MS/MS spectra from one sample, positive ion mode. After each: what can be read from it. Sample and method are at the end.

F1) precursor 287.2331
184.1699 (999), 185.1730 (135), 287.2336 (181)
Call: [M+H]+ of C15H30N2O3, probably carboxymethyl-dimethyl-[3-(octanoylamino)propyl]azanium, CCCCCCCC(=O)NCCC[N+](C)(C)CC(=O)[O-]. (p = 0.82). Elutes at 3.2 min.
Possible structures for C15H30N2O3 [M+H]+ (probability): carboxymethyl-dimethyl-[3-(octanoylamino)propyl]azanium, CCCCCCCC(=O)NCCC[N+](C)(C)CC(=O)[O-] 82%; something else 18%
Assigned peaks: m/z 287.2336 C15H31N2O3+ precursor; m/z 184.1699 C11H22NO+ (piece *CCCNC(=O)CCCCCCC)

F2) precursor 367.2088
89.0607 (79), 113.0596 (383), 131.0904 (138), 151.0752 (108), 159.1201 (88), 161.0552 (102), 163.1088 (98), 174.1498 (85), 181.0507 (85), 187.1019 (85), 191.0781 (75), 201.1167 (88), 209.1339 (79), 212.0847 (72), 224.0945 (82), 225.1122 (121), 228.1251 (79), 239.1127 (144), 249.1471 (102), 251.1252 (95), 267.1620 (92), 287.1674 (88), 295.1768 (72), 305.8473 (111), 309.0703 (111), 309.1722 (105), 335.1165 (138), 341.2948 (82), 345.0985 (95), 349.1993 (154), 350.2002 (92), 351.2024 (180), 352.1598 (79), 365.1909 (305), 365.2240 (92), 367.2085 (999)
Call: Ion formula probably C18H32NaO6+. Another ion of the same compound would help confirm this. Elutes at 3.3 min.

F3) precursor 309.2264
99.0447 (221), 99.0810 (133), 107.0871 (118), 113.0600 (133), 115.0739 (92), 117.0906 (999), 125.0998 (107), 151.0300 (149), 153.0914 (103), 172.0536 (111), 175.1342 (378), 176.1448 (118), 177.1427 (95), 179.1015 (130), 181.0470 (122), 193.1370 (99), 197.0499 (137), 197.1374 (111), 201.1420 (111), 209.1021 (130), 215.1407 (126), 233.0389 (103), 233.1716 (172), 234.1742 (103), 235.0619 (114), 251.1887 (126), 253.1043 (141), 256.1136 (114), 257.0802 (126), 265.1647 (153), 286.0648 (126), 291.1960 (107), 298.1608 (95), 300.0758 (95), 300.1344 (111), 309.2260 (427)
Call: The ion is C15H33O6+. A better scan would help confirm this. Elutes at 3.3 min.

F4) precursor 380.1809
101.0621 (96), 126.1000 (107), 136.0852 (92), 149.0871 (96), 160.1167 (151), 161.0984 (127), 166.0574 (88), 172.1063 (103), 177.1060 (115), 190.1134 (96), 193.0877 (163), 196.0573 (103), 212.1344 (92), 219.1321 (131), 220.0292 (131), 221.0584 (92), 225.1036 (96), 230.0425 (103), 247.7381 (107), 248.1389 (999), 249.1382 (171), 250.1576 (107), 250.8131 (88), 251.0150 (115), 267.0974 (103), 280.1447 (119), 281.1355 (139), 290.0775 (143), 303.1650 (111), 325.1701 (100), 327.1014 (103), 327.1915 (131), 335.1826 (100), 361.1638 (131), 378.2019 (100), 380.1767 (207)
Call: Ion formula probably C18H26N3O6+. A better scan would help confirm this. (p = 0.72). Elutes at 3.1 min.
Possible structures for C18H25N3O6 [M+H]+ (probability): CCCCCC(=O)Cc1cnc2ccn(C3OC(CO)C(O)C3O)c(=O)n12 33%; something else 67%
Assigned peaks: m/z 281.1355 C15H21O5+ loss of C3H5N3O; m/z 280.1447 C17H18N3O+; m/z 267.0974 C12H15N2O5+; m/z 250.1576 C13H20N3O2+; m/z 249.1382 C17H17N2+; m/z 248.1389 C13H18N3O2+; m/z 230.0425 C7H8N3O6+; m/z 219.1321 C9H19N2O4+; m/z 196.0573 C4H10N3O6+; m/z 193.0877 C11H13O3+; m/z 172.1063 C7H14N3O2+; m/z 136.0852 C7H10N3+

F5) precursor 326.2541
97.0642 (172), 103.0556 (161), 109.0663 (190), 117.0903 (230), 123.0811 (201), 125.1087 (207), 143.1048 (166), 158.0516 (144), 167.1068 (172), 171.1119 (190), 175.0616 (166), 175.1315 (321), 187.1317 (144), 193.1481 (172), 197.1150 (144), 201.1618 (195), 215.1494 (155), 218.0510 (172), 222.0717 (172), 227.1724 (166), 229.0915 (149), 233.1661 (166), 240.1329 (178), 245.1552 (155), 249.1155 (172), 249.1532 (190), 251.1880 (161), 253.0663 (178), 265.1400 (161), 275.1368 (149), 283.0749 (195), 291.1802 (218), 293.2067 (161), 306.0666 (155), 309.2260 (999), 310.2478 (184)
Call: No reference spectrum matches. Ranked ion formulas (unconfirmed): C16H32N5O2+ (score 0.65, explains 59%). Top candidate: [M+H]+ of C16H31N5O2. If C16H32N5O2+: peaks explained: 309.2260 C16H29N4O2+, 251.1880 C13H23N4O+, 233.1661 C14H21N2O+, 215.1494 C9H19N4O2+, 171.1119 C8H15N2O2+, 167.1068 C10H15O2+, 125.1087 C7H13N2+, 123.0811 C8H11O+, 117.0903 C6H13O2+, 109.0663 C7H9O+, 103.0556 C8H7+, 97.0642 C6H9O+. Neutral losses: NH3 to 309.2260. Elutes at 3.3 min.

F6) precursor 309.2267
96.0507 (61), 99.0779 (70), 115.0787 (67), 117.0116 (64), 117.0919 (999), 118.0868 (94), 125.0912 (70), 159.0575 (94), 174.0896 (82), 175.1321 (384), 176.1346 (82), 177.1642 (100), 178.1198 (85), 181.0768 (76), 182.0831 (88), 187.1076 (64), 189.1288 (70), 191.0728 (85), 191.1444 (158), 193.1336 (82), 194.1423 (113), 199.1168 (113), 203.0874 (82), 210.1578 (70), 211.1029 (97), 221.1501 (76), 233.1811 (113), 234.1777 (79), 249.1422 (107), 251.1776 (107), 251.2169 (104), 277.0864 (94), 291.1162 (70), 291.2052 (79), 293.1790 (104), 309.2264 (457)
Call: Ion C15H33O6+, likely [M+H]+ of C15H32O6; structure open. Likely class: Organooxygen compounds. A better scan would help confirm this. (p = 0.90). Elutes at 3.3 min.
Possible structures for C15H32O6 [M+H]+ (probability): PPG (5), CC(O)COC(C)COC(C)COC(C)COC(C)CO 16%; OCCCOCCCOCCCOCCCOCCCO 8%; CC(O)COCC(C)OC(C)COCC(C)OC(C)CO 6%; CC(O)COC(C)COCC(C)OCC(C)OCC(C)O 4%; CC(O)COCC(C)OCC(C)OCC(C)OCC(C)O (in silico) 3%; something else 63%
Assigned peaks: m/z 309.2264 C15H33O6+ precursor; m/z 191.1444 C13H19O+; m/z 177.1642 C13H21+; m/z 175.1321 C9H19O3+; m/z 117.0919 C6H13O2+

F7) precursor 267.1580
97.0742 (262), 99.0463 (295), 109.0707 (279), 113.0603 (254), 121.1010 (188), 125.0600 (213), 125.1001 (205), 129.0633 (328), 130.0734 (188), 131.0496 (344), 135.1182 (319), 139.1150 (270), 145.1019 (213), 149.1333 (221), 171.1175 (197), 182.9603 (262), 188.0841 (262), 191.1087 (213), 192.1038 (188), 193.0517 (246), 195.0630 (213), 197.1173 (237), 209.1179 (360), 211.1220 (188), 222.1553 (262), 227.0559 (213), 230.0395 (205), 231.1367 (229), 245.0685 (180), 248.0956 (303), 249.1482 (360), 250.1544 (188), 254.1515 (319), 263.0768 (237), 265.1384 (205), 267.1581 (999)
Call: Ion C15H23O4+, likely [M+H]+ of C15H22O4; structure open. (p = 0.71). Elutes at 3.1 min.
Possible structures for C15H22O4 [M+H]+ (probability): CC1=COC2OC3(C)CCC4C(C)CCC1C24OO3 29%; C=C=CC1CCCC2(CCCC(CC(=O)OC)O2)O1 3%; something else 68%
Assigned peaks: m/z 267.1581 C15H23O4+ precursor; m/z 249.1482 C15H21O3+ loss of H2O; m/z 231.1367 C15H19O2+ loss of 2 H2O; m/z 209.1179 C12H17O3+ loss of C3H6O; m/z 197.1173 C11H17O3+ loss of C4H6O; m/z 195.0630 C10H11O4+ loss of C5H12; m/z 191.1087 C12H15O2+ loss of C3H8O2; m/z 171.1175 C13H15+ loss of C2H8O4; m/z 149.1333 C11H17+; m/z 145.1019 C11H13+; m/z 135.1182 C10H15+; m/z 131.0496 C9H7O+; m/z 125.0600 C7H9O2+; m/z 121.1010 C9H13+; m/z 113.0603 C6H9O2+

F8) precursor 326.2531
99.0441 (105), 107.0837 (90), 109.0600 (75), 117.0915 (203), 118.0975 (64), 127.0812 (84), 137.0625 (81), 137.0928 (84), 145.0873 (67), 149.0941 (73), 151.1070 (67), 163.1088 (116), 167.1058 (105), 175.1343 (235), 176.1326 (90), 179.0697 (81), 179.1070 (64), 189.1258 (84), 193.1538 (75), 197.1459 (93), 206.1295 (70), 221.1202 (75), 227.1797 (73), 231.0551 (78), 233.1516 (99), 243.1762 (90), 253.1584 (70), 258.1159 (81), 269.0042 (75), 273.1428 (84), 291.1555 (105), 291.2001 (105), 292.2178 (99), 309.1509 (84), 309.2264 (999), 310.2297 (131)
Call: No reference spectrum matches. No confident formula. Neutral losses: NH3 to 309.2264. Elutes at 3.3 min.

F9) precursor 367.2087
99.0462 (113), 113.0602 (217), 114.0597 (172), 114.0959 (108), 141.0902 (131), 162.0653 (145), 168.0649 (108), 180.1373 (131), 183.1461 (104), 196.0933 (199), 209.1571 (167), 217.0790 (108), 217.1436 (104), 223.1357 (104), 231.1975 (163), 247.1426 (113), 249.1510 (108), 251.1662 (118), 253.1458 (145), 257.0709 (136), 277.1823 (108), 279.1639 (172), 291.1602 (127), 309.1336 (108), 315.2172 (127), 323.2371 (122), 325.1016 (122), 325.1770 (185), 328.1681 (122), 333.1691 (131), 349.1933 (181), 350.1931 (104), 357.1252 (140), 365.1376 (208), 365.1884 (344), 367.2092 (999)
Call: The ion is C18H32NaO6+. Another ion of the same compound would help confirm this. Elutes at 3.3 min.

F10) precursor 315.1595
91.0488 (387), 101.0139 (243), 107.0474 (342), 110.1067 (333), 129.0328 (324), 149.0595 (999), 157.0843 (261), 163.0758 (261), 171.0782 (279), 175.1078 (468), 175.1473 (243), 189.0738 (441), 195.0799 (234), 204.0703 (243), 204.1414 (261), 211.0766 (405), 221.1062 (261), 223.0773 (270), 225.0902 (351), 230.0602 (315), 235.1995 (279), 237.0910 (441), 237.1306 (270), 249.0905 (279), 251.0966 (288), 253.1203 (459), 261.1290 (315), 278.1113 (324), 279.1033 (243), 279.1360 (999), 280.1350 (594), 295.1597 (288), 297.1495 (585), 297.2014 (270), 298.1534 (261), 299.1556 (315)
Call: The ion is C19H23O4+. Elutes at 3.3 min.

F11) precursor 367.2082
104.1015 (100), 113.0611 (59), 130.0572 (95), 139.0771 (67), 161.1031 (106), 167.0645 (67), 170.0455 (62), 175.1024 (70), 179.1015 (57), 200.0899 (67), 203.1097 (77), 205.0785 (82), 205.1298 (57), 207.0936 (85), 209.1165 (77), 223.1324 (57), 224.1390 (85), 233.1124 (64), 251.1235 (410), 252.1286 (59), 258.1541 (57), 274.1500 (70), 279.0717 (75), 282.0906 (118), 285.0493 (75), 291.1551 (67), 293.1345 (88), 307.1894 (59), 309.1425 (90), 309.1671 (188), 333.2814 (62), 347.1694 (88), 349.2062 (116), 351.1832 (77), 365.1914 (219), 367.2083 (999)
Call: Ion formula probably C18H32NaO6+. Another ion of the same compound would help confirm this. Elutes at 3.3 min.

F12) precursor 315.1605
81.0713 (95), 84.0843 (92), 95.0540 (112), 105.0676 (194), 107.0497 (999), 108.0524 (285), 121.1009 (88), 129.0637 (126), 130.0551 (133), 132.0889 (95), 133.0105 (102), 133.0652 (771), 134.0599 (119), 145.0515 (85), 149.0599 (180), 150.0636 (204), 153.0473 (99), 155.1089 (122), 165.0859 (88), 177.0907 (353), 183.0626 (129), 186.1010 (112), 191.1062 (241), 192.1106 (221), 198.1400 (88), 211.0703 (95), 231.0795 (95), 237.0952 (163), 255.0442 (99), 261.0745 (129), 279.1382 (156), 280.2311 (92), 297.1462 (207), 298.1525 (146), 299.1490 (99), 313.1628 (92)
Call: Ion C19H23O4+, likely [M+H]+ of C19H22O4; structure open. (p = 0.82). Elutes at 3.2 min.
Possible structures for C19H22O4 [M+H]+ (probability): Platyphyllonol, O=C(CCc1ccc(O)cc1)CC(O)CCc1ccc(O)cc1 12%; something else 88%
Assigned peaks: m/z 297.1462 C19H21O3+ loss of H2O; m/z 279.1382 C19H19O2+ loss of 2 H2O; m/z 231.0795 C17H11O+ loss of C2H12O3; m/z 191.1062 C12H15O2+; m/z 177.0907 C11H13O2+; m/z 149.0599 C9H9O2+; m/z 145.0515 C6H9O4+; m/z 133.0652 C9H9O+; m/z 121.1009 C9H13+; m/z 107.0497 C7H7O+; m/z 81.0713 C6H9+

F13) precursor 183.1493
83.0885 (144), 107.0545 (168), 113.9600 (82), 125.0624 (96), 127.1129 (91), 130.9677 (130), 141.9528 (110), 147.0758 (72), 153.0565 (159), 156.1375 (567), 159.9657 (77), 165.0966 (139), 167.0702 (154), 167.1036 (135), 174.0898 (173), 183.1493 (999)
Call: The ion is C10H19N2O+. A better scan would help confirm this. Elutes at 3.3 min.

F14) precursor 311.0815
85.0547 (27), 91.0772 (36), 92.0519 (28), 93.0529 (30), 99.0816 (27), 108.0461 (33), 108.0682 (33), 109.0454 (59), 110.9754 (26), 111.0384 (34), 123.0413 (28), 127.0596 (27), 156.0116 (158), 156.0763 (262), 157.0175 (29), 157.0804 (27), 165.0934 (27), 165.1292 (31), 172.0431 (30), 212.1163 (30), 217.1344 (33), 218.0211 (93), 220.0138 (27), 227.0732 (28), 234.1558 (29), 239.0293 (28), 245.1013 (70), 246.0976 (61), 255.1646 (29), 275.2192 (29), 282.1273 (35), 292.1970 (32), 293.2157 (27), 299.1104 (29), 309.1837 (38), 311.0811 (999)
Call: Tentatively Sulfadimethoxine, COc1cc(NS(=O)(=O)c2ccc(N)cc2)nc(OC)n1 (C12H14N4O4S, [M+H]+). Likely class: Benzene and substituted derivatives. (p = 0.57). Elutes at 3.4 min.
Possible structures for C12H14N4O4S [M+H]+ (probability): Sulfadimethoxine, COc1cc(NS(=O)(=O)c2ccc(N)cc2)nc(OC)n1 57%; sulphamoprine, COc1cc(OC)nc(NS(=O)(=O)c2ccc(N)cc2)n1 13%; Sulfadoxine, COc1ncnc(NS(=O)(=O)c2ccc(N)cc2)c1OC 10%; something else 20%
Assigned peaks: m/z 311.0811 C12H15N4O4S+ precursor; m/z 245.1013 C12H13N4O2+ loss of H2O2S; m/z 172.0431 C7H10NO2S+; m/z 156.0763 C6H10N3O2+; m/z 156.0116 C6H6NO2S+; m/z 127.0596 C4H7N4O+; m/z 123.0413 C2H7N2O4+; m/z 110.9754 CH3O4S+; m/z 99.0816 C6H11O+; m/z 92.0519 C3H10NS+; m/z 91.0772 C4H11O2+

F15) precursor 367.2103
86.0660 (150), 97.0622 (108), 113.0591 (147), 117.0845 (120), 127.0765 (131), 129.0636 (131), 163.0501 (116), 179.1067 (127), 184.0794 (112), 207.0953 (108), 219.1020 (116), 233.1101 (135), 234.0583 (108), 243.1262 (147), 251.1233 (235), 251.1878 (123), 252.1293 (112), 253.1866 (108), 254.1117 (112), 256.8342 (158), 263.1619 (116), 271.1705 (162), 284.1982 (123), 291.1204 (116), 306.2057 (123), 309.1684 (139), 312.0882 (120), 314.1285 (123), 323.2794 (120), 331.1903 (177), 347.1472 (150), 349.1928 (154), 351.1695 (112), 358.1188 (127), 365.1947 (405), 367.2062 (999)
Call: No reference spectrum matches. No confident formula. Neutral losses: 2 H2O to 331.1903. Elutes at 3.4 min.

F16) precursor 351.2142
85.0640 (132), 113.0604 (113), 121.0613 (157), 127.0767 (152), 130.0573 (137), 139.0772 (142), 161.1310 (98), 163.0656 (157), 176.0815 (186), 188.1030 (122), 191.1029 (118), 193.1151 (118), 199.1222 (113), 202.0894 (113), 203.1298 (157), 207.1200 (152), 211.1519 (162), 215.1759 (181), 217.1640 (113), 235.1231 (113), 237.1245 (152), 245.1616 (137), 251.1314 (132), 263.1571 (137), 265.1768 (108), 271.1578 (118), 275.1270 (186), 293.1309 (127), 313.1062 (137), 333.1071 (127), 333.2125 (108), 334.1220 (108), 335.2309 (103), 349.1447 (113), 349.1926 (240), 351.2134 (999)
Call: Ion formula probably C20H31O5+. A better scan would help confirm this. Some main peaks are unassigned, so the spectrum may be mixed. Elutes at 3.5 min.

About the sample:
Species: Homo sapiens
Mass spectrometer: maXis
Preparation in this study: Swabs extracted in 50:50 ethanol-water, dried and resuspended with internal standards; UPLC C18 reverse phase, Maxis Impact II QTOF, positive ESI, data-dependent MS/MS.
Clinical group: healthy
Material: skin swab, armpit
Method: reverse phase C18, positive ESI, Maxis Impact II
Time: Week 10
Project: Lululemon clothes study
Accession: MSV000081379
